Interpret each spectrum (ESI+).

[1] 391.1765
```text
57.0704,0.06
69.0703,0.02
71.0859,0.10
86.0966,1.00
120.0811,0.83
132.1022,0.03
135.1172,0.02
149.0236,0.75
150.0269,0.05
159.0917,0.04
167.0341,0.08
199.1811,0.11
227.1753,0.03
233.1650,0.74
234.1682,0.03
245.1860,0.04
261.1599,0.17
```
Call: Low-mass fragments fit 120.0811 C8H10N+, 86.0966 C5H12N+, 71.0859 C5H11+, 57.0704 C4H9+. Possible markers: 120.0811 (phenylalanine immonium), 86.0966 (leucine or isoleucine immonium). Formula: undetermined. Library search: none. Observed at 184 s.

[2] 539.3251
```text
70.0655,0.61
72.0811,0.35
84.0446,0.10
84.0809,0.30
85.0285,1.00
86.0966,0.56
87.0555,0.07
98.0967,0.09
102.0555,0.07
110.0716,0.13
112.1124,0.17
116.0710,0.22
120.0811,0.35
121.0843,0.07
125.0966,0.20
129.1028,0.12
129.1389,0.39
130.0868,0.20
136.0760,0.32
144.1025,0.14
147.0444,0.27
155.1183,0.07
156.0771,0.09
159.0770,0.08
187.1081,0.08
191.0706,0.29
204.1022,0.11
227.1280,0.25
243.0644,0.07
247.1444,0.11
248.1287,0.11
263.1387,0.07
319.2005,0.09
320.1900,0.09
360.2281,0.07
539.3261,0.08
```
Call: C30H43N4O5+; most likely C30H42N4O5 as [M+H]+. No structure assigned. A better scan would help confirm this. Observed at 152 s.
Annotated peaks: 539.3261 precursor; 360.2281 C20H30N3O3+ loss of C10H13NO2; 263.1387 C14H19N2O3+; 248.1287 C14H18NO3+; 247.1444 C14H19N2O2+; 227.1280 C12H19O4+; 204.1022 C12H14NO2+; 191.0706 C11H11O3+; 187.1081 C8H15N2O3+; 159.0770 C6H11N2O3+; 156.0771 C6H10N3O2+; 155.1183 C8H15N2O+; 147.0444 C9H7O2+; 144.1025 C7H14NO2+; 136.0760 C8H10NO+; 130.0868 C6H12NO2+; 129.1389 C7H17N2+; 129.1028 C6H13N2O+; 125.0966 C8H13O+; 120.0811 C8H10N+; 116.0710 C5H10NO2+; 112.1124 C7H14N+; 110.0716 C5H8N3+; 102.0555 C4H8NO2+; 98.0967 C6H12N+; 87.0555 C3H7N2O+; 86.0966 C5H12N+; 85.0285 C4H5O2+; 84.0809 C5H10N+; 84.0446 C4H6NO+; 72.0811 C4H10N+; 70.0655 C4H8N+
Candidates for C30H42N4O5 [M+H]+, with the chance of each: COc1ccc(C=CC(=O)N2CCCCNCCCNC(c3ccc(O)cc3)CC(=O)NCCC2)cc1OC (in silico), p=0.11; other, p=0.89

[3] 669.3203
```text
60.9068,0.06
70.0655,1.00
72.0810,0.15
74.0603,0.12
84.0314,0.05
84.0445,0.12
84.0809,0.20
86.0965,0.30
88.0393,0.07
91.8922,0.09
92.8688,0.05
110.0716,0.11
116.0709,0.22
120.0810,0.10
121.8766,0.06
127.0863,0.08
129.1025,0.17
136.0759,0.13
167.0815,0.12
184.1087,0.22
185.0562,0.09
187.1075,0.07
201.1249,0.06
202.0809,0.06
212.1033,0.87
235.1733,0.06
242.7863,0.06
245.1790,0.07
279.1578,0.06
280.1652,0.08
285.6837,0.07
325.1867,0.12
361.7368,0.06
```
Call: C28H45N8O11+; most likely C28H44N8O11 as [M+H]+. No structure assigned. A better scan would help confirm this. Observed at 142 s.
Annotated peaks: 280.1652 C14H22N3O3+; 279.1578 C12H19N6O2+; 212.1033 C9H14N3O3+; 187.1075 C8H15N2O3+; 185.0562 C7H9N2O4+; 184.1087 C8H14N3O2+; 167.0815 C8H11N2O2+; 136.0759 C8H10NO+; 129.1025 C6H13N2O+; 127.0863 C6H11N2O+; 120.0810 C8H10N+; 116.0709 C5H10NO2+; 110.0716 C5H8N3+; 88.0393 C3H6NO2+; 86.0965 C5H12N+; 84.0809 C5H10N+; 84.0445 C4H6NO+; 74.0603 C3H8NO+; 72.0810 C4H10N+; 70.0655 C4H8N+

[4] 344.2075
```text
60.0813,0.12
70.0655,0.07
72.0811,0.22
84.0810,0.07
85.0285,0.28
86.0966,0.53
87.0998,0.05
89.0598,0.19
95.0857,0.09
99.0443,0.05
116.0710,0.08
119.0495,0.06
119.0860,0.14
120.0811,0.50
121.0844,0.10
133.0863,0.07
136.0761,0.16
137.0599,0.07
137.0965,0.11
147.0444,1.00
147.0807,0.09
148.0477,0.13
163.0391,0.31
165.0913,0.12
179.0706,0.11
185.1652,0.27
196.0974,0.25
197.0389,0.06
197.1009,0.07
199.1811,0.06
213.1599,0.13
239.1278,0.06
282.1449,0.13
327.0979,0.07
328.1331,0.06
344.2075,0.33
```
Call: Probably CAR 10:2;O2, C17H29NO6, as [M+H]+. A better scan would help confirm this. Observed at 169 s.
Annotated peaks: 344.2075 precursor; 239.1278 C13H19O4+ loss of C4H11NO2; 196.0974 C10H14NO3+ loss of C7H16O3; 179.0706 C10H11O3+ loss of C7H19NO3; 165.0913 C10H13O2+ loss of C7H17NO4; 163.0391 C9H7O3+ loss of C8H23NO3; 147.0807 C10H11O+ loss of C7H19NO5; 147.0444 C9H7O2+ loss of C8H23NO4; 137.0965 C9H13O+; 137.0599 C8H9O2+; 136.0761 C8H10NO+; 133.0863 C6H13O3+; 120.0811 C8H10N+; 119.0860 C9H11+; 119.0495 C8H7O+; 116.0710 C5H10NO2+; 99.0443 C5H7O2+; 95.0857 C7H11+; 89.0598 C4H9O2+; 86.0966 C5H12N+; 85.0285 C4H5O2+; 84.0810 C5H10N+; 72.0811 C4H10N+; 70.0655 C4H8N+; 60.0813 C3H10N+

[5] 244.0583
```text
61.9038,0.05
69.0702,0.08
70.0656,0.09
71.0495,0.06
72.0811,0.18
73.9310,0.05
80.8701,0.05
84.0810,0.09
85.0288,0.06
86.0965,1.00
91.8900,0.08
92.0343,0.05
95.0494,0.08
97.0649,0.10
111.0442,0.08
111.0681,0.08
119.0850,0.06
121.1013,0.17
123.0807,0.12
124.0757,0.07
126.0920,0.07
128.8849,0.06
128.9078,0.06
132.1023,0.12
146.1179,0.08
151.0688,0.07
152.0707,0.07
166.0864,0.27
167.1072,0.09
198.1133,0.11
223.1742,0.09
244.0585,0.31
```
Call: Ion formula probably C11H11NNaO4+. This ion alone may not settle the call. Much of the strong signal is not assigned to this ion. Observed at 164 s.

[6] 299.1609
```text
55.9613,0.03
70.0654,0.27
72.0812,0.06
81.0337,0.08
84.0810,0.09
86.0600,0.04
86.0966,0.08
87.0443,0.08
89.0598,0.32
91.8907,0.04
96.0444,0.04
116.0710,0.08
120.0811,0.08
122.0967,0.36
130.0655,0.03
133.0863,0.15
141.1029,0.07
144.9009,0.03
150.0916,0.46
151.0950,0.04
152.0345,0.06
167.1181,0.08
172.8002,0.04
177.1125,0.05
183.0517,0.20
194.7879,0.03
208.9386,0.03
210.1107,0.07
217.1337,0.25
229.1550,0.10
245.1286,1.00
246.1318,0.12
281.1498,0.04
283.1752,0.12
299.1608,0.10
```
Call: Ion formula probably C14H23N2O5+. Observed at 76 s.
Annotated peaks: 299.1608 precursor; 281.1498 C14H21N2O4+ loss of H2O; 245.1286 C14H17N2O2+ loss of 3 H2O; 229.1550 C11H21N2O3+ loss of C3H2O2; 217.1337 C13H17N2O+ loss of CH6O4; 177.1125 C8H17O4+ loss of C6H6N2O; 167.1181 C9H15N2O+ loss of C5H8O4; 152.0345 C7H6NO3+ loss of C7H17NO2; 150.0916 C9H12NO+ loss of C5H11NO4; 141.1029 C7H13N2O+ loss of C7H10O4; 133.0863 C6H13O3+ loss of C8H10N2O2; 122.0967 C8H12N+ loss of C6H11NO5; 120.0811 C8H10N+ loss of C6H13NO5; 116.0710 C5H10NO2+ loss of C9H13NO3; 96.0444 C5H6NO+; 89.0598 C4H9O2+; 87.0443 C4H7O2+; 86.0966 C5H12N+; 86.0600 C4H8NO+; 84.0810 C5H10N+; 81.0337 C5H5O+; 72.0812 C4H10N+; 70.0654 C4H8N+

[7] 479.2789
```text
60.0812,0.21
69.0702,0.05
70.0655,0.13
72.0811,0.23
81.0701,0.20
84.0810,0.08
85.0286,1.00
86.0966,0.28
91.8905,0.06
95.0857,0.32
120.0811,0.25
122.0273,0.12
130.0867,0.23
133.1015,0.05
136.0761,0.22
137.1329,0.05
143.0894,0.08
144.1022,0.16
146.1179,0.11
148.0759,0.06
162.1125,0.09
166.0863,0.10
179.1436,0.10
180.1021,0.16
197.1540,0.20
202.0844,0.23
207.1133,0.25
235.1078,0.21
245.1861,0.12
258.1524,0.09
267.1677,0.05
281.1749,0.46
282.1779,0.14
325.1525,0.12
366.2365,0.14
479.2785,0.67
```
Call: Low-mass fragments fit 162.1125 C7H16NO3+, 146.1179 C7H16NO2+, 144.1022 C7H14NO2+, 137.1329 C10H17+, 136.0761 C8H10NO+, 133.1015 C10H13+, 130.0867 C6H12NO2+, 120.0811 C8H10N+, 95.0857 C7H11+, 86.0966 C5H12N+, 85.0286 C4H5O2+, 84.0810 C5H10N+, 81.0701 C6H9+, 72.0811 C4H10N+, 70.0655 C4H8N+, 69.0702 C5H9+, 60.0812 C3H10N+. Possible markers: 136.0761 (tyrosine immonium), 120.0811 (phenylalanine immonium), 86.0966 (leucine or isoleucine immonium). Ranked ion formulas (unconfirmed): C22H43N2O7S+, score 0.08. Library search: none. Observed at 186 s.

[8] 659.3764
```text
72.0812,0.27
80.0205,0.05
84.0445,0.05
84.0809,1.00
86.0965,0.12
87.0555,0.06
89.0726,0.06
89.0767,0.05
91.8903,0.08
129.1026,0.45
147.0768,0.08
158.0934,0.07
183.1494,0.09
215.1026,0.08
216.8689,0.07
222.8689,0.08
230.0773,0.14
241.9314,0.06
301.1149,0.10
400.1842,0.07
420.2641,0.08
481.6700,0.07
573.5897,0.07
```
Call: Low-mass fragments fit 147.0768 C5H11N2O3+, 129.1026 C6H13N2O+, 87.0555 C3H7N2O+, 86.0965 C5H12N+, 84.0809 C5H10N+, 84.0445 C4H6NO+, 72.0812 C4H10N+. Possible markers: 84.0809 (lysine or pipecolate immonium). Formula: undetermined. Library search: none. Observed at 79 s.

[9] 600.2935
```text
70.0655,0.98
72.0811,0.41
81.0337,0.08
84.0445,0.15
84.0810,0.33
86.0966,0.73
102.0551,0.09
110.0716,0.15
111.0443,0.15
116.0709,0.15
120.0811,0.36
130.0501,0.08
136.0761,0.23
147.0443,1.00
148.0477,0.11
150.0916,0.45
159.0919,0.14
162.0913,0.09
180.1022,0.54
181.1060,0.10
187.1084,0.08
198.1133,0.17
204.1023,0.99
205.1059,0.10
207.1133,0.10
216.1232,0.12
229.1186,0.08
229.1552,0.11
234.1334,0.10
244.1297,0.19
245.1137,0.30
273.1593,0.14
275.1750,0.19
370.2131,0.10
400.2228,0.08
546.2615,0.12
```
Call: C31H42N3O9+; most likely C31H41N3O9 as [M+H]+. No structure assigned. A better scan would help confirm this. Observed at 166 s.
Annotated peaks: 546.2615 C31H36N3O6+ loss of 3 H2O; 400.2228 C22H30N3O4+; 370.2131 C21H28N3O3+; 275.1750 C16H23N2O2+; 273.1593 C16H21N2O2+; 245.1137 C10H17N2O5+; 244.1297 C10H18N3O4+; 234.1334 C10H20NO5+; 229.1552 C11H21N2O3+; 229.1186 C10H17N2O4+; 216.1232 C10H18NO4+; 207.1133 C11H15N2O2+; 204.1023 C12H14NO2+; 198.1133 C10H16NO3+; 187.1084 C8H15N2O3+; 180.1022 C10H14NO2+; 162.0913 C10H12NO+; 159.0919 C10H11N2+; 150.0916 C9H12NO+; 147.0443 C9H7O2+; 136.0761 C8H10NO+; 130.0501 C5H8NO3+; 120.0811 C8H10N+; 116.0709 C5H10NO2+; 111.0443 C6H7O2+; 110.0716 C5H8N3+; 102.0551 C4H8NO2+; 86.0966 C5H12N+; 84.0810 C5H10N+; 84.0445 C4H6NO+; 81.0337 C5H5O+; 72.0811 C4H10N+; 70.0655 C4H8N+

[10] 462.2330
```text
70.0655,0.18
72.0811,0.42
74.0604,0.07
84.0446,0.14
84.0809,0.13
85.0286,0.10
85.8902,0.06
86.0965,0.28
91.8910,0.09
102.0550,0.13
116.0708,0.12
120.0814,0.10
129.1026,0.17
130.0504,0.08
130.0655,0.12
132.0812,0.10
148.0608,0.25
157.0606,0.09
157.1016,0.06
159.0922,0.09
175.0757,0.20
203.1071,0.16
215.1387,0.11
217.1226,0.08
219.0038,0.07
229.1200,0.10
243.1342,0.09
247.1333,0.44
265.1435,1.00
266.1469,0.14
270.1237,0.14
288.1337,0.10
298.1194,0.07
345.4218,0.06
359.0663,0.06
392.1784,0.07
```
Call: Ion formula probably C21H36NO10+. Observed at 114 s.
Annotated peaks: 265.1435 C15H21O4+ loss of C6H15NO6; 247.1333 C15H19O3+; 217.1226 C14H17O2+; 203.1071 C13H15O2+; 175.0757 C11H11O2+; 157.1016 C12H13+; 85.0286 C4H5O2+

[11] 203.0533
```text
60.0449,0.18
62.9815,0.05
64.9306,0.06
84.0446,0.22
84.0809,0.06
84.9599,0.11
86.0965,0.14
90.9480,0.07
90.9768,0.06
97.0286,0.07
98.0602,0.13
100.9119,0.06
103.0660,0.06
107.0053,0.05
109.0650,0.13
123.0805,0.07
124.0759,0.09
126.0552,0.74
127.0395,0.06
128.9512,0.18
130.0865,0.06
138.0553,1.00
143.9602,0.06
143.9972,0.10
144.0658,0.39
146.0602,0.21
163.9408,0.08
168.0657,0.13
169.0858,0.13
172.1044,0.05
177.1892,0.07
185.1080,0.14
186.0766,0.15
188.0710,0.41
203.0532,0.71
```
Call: Low-mass fragments fit 138.0553 C7H8NO2+, 126.0552 C6H8NO2+, 98.0602 C5H8NO+, 97.0286 C5H5O2+, 84.0446 C4H6NO+, 60.0449 C2H6NO+. Possible markers: 84.0446 (glutamate or glutamine fragment). Formula: undetermined. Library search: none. Observed at 86 s.

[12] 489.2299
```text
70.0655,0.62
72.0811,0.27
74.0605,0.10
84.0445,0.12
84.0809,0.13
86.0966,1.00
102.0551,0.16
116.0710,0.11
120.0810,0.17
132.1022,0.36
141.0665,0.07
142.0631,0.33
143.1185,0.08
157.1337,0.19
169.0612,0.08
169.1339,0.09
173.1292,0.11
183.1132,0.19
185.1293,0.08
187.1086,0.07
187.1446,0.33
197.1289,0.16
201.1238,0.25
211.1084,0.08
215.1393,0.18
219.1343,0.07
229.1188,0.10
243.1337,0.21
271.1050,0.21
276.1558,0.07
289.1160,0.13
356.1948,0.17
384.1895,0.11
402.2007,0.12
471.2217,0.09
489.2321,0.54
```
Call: Ion formula probably C22H34N4NaO7+. This ion alone may not settle the call. Observed at 151 s.
Annotated peaks: 489.2321 precursor; 471.2217 C22H32N4NaO6+ loss of H2O; 402.2007 C19H29N3NaO5+ loss of C3H5NO2; 384.1895 C19H27N3NaO4+ loss of C3H7NO3; 356.1948 C18H27N3NaO3+ loss of C4H7NO4; 276.1558 C11H22N3O5+; 243.1337 C11H19N2O4+; 229.1188 C10H17N2O4+; 219.1343 C9H19N2O4+; 215.1393 C10H19N2O3+; 211.1084 C10H15N2O3+; 201.1238 C9H17N2O3+; 197.1289 C10H17N2O2+; 187.1446 C9H19N2O2+; 187.1086 C8H15N2O3+; 185.1293 C9H17N2O2+; 183.1132 C9H15N2O2+; 173.1292 C8H17N2O2+; 169.1339 C9H17N2O+; 169.0612 C7H9N2O3+; 157.1337 C8H17N2O+; 143.1185 C7H15N2O+; 142.0631 C8H9NNa+; 141.0665 C6H9N2O2+; 132.1022 C6H14NO2+; 120.0810 C8H10N+; 116.0710 C5H10NO2+; 102.0551 C4H8NO2+; 86.0966 C5H12N+; 84.0809 C5H10N+; 84.0445 C4H6NO+; 74.0605 C3H8NO+; 72.0811 C4H10N+; 70.0655 C4H8N+

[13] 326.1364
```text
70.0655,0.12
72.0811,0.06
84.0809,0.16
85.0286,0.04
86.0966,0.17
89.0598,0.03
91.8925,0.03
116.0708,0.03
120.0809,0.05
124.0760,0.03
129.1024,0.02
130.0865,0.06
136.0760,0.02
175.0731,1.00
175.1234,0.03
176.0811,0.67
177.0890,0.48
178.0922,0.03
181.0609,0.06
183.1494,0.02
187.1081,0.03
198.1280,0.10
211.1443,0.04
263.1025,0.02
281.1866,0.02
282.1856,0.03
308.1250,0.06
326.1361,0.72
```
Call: Likely CN(Cc1cnc2nc(N)nc(N)c2n1)c1ccc(C(=O)O)cc1 (C15H15N7O2, [M+H]+). Likely class: Pteridines and derivatives. Observed at 154 s.
Annotated peaks: 326.1361 precursor; 308.1250 C15H14N7O+ loss of H2O; 177.0890 C7H9N6+ loss of C8H7NO2; 176.0811 C7H8N6+•; 175.0731 C7H7N6+ loss of C8H9NO2; 120.0809 C8H10N+; 84.0809 C5H10N+; 72.0811 C4H10N+; 70.0655 C4H8N+
Candidates for C15H15N7O2 [M+H]+, with the chance of each: CN(Cc1cnc2nc(N)nc(N)c2n1)c1ccc(C(=O)O)cc1, p=0.72; other, p=0.28

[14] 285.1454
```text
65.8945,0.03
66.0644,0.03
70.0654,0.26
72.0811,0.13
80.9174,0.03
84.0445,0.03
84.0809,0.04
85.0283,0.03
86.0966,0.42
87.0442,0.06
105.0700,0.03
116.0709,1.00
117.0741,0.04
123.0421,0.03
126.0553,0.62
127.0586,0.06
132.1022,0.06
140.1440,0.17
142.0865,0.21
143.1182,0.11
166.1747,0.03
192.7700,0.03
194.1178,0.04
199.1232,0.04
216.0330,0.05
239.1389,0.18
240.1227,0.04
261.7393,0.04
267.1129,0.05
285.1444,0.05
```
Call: C13H21N2O5+; most likely C13H20N2O5 as [M+H]+. No structure assigned. Likely class: Carboxylic acids and derivatives. Observed at 169 s.
Annotated peaks: 285.1444 precursor; 240.1227 C12H18NO4+ loss of CH3NO; 239.1389 C12H19N2O3+ loss of CH2O2; 194.1178 C11H16NO2+ loss of C2H5NO3; 143.1182 C7H15N2O+ loss of C6H6O4; 142.0865 C7H12NO2+ loss of C6H9NO3; 140.1440 C9H18N+ loss of C4H3NO5; 132.1022 C6H14NO2+ loss of C7H7NO3; 126.0553 C6H8NO2+ loss of C7H13NO3; 116.0709 C5H10NO2+ loss of C8H11NO3; 87.0442 C4H7O2+ loss of C9H14N2O3; 86.0966 C5H12N+ loss of C8H9NO5; 84.0809 C5H10N+; 72.0811 C4H10N+; 70.0654 C4H8N+

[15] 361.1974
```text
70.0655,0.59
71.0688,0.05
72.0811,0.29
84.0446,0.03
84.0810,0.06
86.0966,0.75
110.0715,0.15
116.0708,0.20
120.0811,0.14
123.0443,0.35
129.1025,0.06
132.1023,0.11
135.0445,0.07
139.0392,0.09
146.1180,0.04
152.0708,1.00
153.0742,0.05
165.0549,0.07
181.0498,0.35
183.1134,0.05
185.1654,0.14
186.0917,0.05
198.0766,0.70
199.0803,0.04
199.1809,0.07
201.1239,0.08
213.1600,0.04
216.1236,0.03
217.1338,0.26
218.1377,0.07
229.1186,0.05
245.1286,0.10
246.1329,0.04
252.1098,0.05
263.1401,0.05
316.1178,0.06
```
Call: Ion formula probably C16H29N2O7+. A better scan would help confirm this. Observed at 143 s.
Annotated peaks: 263.1401 C14H19N2O3+ loss of C2H10O4; 245.1286 C14H17N2O2+ loss of C2H12O5; 229.1186 C10H17N2O4+ loss of C6H12O3; 217.1338 C13H17N2O+ loss of C3H12O6; 213.1600 C11H21N2O2+ loss of C5H8O5; 201.1239 C9H17N2O3+ loss of C7H12O4; 199.1809 C11H23N2O+ loss of C5H6O6; 198.0766 C9H12NO4+ loss of C7H17NO3; 186.0917 C12H12NO+ loss of C4H17NO6; 185.1654 C10H21N2O+ loss of C6H8O6; 183.1134 C9H15N2O2+ loss of C7H14O5; 181.0498 C9H9O4+ loss of C7H20N2O3; 165.0549 C9H9O3+ loss of C7H20N2O4; 152.0708 C8H10NO2+; 139.0392 C7H7O3+; 135.0445 C8H7O2+; 132.1023 C6H14NO2+; 129.1025 C6H13N2O+; 123.0443 C7H7O2+; 120.0811 C8H10N+; 116.0708 C5H10NO2+; 86.0966 C5H12N+; 84.0810 C5H10N+; 72.0811 C4H10N+; 70.0655 C4H8N+

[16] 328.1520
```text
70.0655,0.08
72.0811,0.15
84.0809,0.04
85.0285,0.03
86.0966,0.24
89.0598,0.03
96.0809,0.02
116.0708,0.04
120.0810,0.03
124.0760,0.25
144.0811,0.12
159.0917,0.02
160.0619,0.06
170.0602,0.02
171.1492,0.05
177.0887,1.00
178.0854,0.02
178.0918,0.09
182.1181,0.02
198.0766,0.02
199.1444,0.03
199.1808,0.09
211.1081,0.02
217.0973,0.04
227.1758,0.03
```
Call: Ion formula probably C17H23NNaO4+. Observed at 159 s.
Annotated peaks: 177.0887 C9H14NaO2+ loss of C8H9NO2; 144.0811 C10H10N+ loss of C7H13NaO4; 124.0760 C7H10NO+; 116.0708 C5H10NO2+; 86.0966 C5H12N+; 72.0811 C4H10N+; 70.0655 C4H8N+

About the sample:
Organism: Homo sapiens
MS platform: Q Exactive
Preparation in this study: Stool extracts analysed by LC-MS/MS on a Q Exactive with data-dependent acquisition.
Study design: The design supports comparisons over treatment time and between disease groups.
Clinical group: inflammatory bowel disease
Time: week 2
Material: feces
Title: Untargeted Metabolomics Samples UCSD
Tags: untargeted metabolomics, LCMS
